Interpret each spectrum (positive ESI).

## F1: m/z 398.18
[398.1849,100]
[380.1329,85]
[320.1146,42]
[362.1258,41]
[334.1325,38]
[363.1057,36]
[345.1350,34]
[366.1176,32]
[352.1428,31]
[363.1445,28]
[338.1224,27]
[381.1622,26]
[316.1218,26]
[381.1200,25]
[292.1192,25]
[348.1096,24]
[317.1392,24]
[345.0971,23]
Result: Not annotated. Elutes at 3.8 min.

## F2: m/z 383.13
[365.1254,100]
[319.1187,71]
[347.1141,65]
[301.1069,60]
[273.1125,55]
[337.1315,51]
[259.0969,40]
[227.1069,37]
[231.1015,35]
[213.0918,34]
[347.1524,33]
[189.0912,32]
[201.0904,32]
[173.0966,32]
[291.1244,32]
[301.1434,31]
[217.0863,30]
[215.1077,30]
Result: Likely calcium adduct ion: CaC18H28O4Cl+. Estimated probability 0.62. Elutes at 3.8 min.

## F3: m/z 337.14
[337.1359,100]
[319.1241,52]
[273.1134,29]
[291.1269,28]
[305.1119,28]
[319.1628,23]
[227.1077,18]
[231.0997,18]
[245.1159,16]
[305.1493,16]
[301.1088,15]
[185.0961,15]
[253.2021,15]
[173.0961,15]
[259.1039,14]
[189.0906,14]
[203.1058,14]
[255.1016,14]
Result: No confident match or formula. Elutes at 3.8 min.

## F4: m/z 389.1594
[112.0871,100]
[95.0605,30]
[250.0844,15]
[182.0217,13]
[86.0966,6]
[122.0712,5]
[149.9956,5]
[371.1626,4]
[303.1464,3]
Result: By mass alone: 112.0871 C5H10N3+, 95.0605 C5H7N2+, 86.0966 C5H12N+. Elutes at 3.7 min.

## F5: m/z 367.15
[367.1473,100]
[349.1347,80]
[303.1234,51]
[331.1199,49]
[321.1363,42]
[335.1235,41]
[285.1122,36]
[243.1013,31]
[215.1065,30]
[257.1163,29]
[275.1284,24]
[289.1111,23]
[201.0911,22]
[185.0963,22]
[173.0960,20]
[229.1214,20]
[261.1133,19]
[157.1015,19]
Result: Unassigned. Elutes at 3.8 min.

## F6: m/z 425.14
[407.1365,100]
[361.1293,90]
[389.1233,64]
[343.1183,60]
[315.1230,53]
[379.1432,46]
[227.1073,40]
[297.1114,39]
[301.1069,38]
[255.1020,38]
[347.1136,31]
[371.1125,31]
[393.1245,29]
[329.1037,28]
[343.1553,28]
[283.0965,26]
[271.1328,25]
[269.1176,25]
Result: Likely calcium adduct ion: CaC15H31NO8S+. Estimated probability 0.70. Elutes at 3.7 min.

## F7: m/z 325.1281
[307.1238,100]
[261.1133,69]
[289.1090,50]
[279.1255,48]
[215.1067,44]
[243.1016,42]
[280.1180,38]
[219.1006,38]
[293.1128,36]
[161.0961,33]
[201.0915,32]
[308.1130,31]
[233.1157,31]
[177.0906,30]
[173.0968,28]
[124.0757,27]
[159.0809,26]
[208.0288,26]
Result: By mass alone: 124.0757 C7H10NO+. Elutes at 3.8 min.

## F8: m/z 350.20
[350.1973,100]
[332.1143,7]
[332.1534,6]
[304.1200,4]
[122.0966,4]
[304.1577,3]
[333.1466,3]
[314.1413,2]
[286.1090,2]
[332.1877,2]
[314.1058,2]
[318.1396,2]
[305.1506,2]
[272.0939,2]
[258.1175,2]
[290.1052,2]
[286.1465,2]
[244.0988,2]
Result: Likely calcium adduct ion: CaC15H35N2O2Cl+. Estimated probability 0.55. Elutes at 3.8 min.

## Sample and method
Source given for the study: environmental samples
Acquired on: Q Exactive
Preparation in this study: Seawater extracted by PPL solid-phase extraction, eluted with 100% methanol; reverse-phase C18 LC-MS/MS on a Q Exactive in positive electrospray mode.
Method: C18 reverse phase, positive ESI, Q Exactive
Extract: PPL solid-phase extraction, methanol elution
Latitude and longitude as deposited: 34.85 N, 121.45 W
Material: seawater dissolved organic matter
Data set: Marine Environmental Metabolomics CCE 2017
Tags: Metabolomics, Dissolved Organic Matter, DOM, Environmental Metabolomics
